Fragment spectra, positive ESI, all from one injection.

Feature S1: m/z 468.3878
89.060 100
133.086 51
57.070 28 C4H9+
71.086 25 C5H11+
85.101 19 C6H13+
177.112 17
451.363 15 C24H51O7+ (loss of NH3)
283.175 13 C12H27O7+ (loss of C12H27N)
95.086 13 C7H11+
81.070 9 C6H9+
109.101 9 C8H13+
67.055 7 C5H7+
70.065 7
97.101 7 C7H13+
93.070 6 C7H9+
69.070 6 C5H9+
119.086 5 C9H11+
83.086 5 C6H11+
73.065 5 C4H9O+
107.085 5 C8H11+
99.080 5 C6H11O+
125.096 5 C8H13O+
257.248 5 C16H33O2+
452.364 5
121.101 4
90.063 4
379.314 4
447.344 3
155.011 2
99.117 2
59.061 2
111.117 2
101.071 2
ID: [M+NH4]+ of C24H50O7; a weak lead is Hexaethylene glycol monododecyl ether, CCCCCCCCCCCCOCCOCCOCCOCCOCCOCCO or something close to it. Class: Organooxygen compounds. Confidence 0.54. Elutes at 5.5 min.
Chance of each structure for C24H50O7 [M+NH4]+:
- Hexaethylene glycol monododecyl ether, CCCCCCCCCCCCOCCOCCOCCOCCOCCOCCO (0.54)
- not listed (0.46)

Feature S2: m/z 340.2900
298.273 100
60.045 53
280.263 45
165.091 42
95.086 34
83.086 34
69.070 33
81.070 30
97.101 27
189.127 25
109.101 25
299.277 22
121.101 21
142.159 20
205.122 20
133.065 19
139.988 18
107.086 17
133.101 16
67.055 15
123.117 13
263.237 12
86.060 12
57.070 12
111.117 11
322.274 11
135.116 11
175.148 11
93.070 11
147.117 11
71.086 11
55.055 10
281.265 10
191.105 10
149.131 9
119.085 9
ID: Low-mass fragments fit 133.101 C10H13+, 123.117 C9H15+, 111.117 C8H15+, 109.101 C8H13+, 107.086 C8H11+, 97.101 C7H13+, 95.086 C7H11+, 93.070 C7H9+, 86.060 C4H8NO+, 83.086 C6H11+, 81.070 C6H9+, 71.086 C5H11+, 69.070 C5H9+, 67.055 C5H7+, 60.045 C2H6NO+, 57.070 C4H9+, 55.055 C4H7+. No formula scored well. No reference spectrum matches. Elutes at 5.5 min.

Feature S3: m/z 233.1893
150.066 100
233.190 46 precursor
219.175 43 C15H23O+ (loss of CH2)
83.061 42
175.148 25 C13H19+ (loss of C3H6O)
215.179 24 C16H23+ (loss of H2O)
148.087 24
201.164 20 C15H21+ (loss of CH4O)
176.155 20
121.101 19
161.133 19 C12H17+ (loss of C4H8O)
187.148 17 C14H19+ (loss of C2H6O)
173.132 17 C13H17+ (loss of C3H8O)
159.117 15 C12H15+ (loss of C4H10O)
107.086 15 C8H11+ (loss of C8H14O)
130.025 15
135.117 15 C10H15+ (loss of C6H10O)
133.101 14 C10H13+ (loss of C6H12O)
119.086 13 C9H11+ (loss of C7H14O)
145.101 12 C11H13+ (loss of C5H12O)
107.060 12
147.117 11 C11H15+ (loss of C5H10O)
95.086 11 C7H11+ (loss of C9H14O)
93.070 11 C7H9+ (loss of C9H16O)
205.159 11 C14H21O+ (loss of C2H4)
109.101 10 C8H13+ (loss of C8H12O)
105.070 9 C8H9+ (loss of C8H16O)
151.069 9
216.185 9
191.179 9 C14H23+ (loss of C2H2O)
173.031 9
163.112 9 C11H15O+ (loss of C5H10)
149.133 9 C11H17+ (loss of C5H8O)
73.029 7
131.086 7 C10H11+ (loss of C6H14O)
124.087 6
ID: Composition C16H25O+; not identified further. Confidence 0.99. Elutes at 5.5 min.

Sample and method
Organism: Mus musculus
MS platform: Q Exactive
Preparation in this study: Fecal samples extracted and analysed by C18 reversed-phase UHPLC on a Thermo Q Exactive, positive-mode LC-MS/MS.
Run details: medium: regular chow diet; treatment: control (no sleep disruption); time: before sleep disruption; latitude and longitude as deposited: 42.06 N, 87.67 W; strain: C57BL/6N; material: feces; method: C18 RP UHPLC, Q Exactive, positive mode
Data set: ONR MouseStudy
Tags: Sleep Disruption
